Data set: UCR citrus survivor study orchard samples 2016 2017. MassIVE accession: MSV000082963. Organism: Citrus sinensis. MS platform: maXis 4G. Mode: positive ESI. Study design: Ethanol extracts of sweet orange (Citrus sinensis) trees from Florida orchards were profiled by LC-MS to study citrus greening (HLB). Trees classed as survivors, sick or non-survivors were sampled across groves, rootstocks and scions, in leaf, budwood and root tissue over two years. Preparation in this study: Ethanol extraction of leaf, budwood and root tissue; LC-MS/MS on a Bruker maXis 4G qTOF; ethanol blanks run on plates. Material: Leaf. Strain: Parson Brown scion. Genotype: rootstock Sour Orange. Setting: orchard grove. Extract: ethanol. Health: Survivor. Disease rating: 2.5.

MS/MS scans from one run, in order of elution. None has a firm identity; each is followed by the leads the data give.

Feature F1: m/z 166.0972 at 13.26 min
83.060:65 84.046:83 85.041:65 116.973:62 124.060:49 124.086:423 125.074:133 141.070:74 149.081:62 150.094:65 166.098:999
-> Best ion formula, uncertain: C8H12N3O+. This scan alone may not settle the call.

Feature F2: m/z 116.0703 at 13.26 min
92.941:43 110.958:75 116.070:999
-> Best ion formula, uncertain: C5H10NO2+. This scan alone may not settle the call.

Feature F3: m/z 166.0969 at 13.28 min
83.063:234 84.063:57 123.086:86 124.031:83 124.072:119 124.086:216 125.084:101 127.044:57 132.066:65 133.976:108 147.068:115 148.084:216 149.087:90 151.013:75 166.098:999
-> Neutral losses: H2O to 148.084, C2H2O to 124.086. No formula scored well. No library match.

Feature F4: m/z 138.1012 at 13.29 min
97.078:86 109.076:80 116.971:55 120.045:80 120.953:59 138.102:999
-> Best ion formula, uncertain: C7H12N3+. This scan alone may not settle the call.

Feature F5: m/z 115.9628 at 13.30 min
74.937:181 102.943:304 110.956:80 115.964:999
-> Reads as inorganic or metal-containing ion. This scan alone may not settle the call.

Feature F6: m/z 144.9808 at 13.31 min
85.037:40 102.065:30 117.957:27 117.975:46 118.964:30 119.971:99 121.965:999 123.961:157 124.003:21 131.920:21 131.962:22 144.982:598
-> Reads as inorganic or metal-containing ion.

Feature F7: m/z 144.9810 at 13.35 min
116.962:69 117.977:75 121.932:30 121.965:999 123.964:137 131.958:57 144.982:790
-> Reads as inorganic or metal-containing ion.

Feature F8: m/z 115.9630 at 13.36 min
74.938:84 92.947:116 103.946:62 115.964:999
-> Reads as inorganic or metal-containing ion. This scan alone may not settle the call.

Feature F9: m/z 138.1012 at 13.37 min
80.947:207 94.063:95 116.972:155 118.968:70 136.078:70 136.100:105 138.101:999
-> Best ion formula, uncertain: C7H12N3+. This scan alone may not settle the call.

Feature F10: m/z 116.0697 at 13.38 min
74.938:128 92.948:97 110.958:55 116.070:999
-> Best ion formula, uncertain: C5H10NO2+. This scan alone may not settle the call.

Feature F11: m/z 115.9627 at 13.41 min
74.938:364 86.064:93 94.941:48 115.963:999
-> Reads as inorganic or metal-containing ion. This scan alone may not settle the call.

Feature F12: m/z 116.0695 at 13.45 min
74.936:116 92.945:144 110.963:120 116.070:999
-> Composition C5H10NO2+; not identified further. This scan alone may not settle the call.

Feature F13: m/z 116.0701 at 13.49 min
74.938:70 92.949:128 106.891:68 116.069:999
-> Best ion formula, uncertain: C5H10NO2+.

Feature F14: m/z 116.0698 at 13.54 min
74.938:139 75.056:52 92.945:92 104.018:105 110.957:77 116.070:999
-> Best ion formula, uncertain: C5H10NO2+.

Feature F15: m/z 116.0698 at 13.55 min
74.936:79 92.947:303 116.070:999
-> Best ion formula, uncertain: C5H10NO2+.
